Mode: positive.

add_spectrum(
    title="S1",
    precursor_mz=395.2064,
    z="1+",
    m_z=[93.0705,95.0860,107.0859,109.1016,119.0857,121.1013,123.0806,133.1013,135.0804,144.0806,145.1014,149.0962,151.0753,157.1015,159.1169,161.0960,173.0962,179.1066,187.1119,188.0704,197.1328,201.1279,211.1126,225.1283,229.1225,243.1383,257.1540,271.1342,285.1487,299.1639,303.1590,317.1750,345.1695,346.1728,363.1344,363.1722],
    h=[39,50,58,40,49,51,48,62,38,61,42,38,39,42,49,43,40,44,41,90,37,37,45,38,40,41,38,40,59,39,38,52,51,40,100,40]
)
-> Ion formula C21H31O7+; adduct and structure open. This ion alone may not settle the call. Eluted at 528 s.
Annotated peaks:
- 93.0705 C7H9+
- 95.0860 C7H11+
- 107.0859 C8H11+
- 109.1016 C8H13+
- 119.0857 C9H11+
- 121.1013 C9H13+
- 123.0806 C8H11O+
- 133.1013 C10H13+
- 135.0804 C9H11O+
- 145.1014 C11H13+
- 149.0962 C10H13O+
- 151.0753 C9H11O2+
- 157.1015 C12H13+
- 159.1169 C12H15+
- 161.0960 C11H13O+
- 173.0962 C12H13O+
- 179.1066 C11H15O2+
- 187.1119 C13H15O+
- 197.1328 C15H17+
- 201.1279 C14H17O+
- 211.1126 C15H15O+
- 229.1225 C15H17O2+
- 243.1383 C16H19O2+
- 257.1540 C17H21O2+
- 285.1487 C18H21O3+
- 299.1639 C19H23O3+
- 303.1590 C18H23O4+
- 317.1750 C19H25O4+
- 345.1695 C20H25O5+

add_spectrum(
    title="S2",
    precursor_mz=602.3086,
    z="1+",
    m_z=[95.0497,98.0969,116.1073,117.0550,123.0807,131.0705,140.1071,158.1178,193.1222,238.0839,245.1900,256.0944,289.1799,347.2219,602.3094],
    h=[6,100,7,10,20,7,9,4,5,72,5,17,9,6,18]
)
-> Low-mass fragments fit 140.1071 C8H14NO+, 131.0705 C6H11O3+, 123.0807 C8H11O+, 117.0550 C5H9O3+, 116.1073 C6H14NO+, 98.0969 C6H12N+, 95.0497 C6H7O+. Formula: undetermined. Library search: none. Eluted at 524 s.

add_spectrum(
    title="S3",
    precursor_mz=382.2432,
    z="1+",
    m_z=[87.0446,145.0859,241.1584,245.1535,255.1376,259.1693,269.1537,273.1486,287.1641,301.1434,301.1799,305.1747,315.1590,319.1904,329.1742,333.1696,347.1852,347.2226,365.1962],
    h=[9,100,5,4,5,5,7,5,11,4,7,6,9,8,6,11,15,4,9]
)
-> Ion formula probably C17H36NO8+. Eluted at 527 s.
Annotated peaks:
- 87.0446 C4H7O2+
- 145.0859 C7H13O3+

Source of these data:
Source given for the study: environmental samples
Mass spectrometer: Q Exactive
Preparation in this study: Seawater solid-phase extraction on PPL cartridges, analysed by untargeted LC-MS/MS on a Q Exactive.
Extract: PPL solid-phase extraction
Material: coastal sea water DOM
Study: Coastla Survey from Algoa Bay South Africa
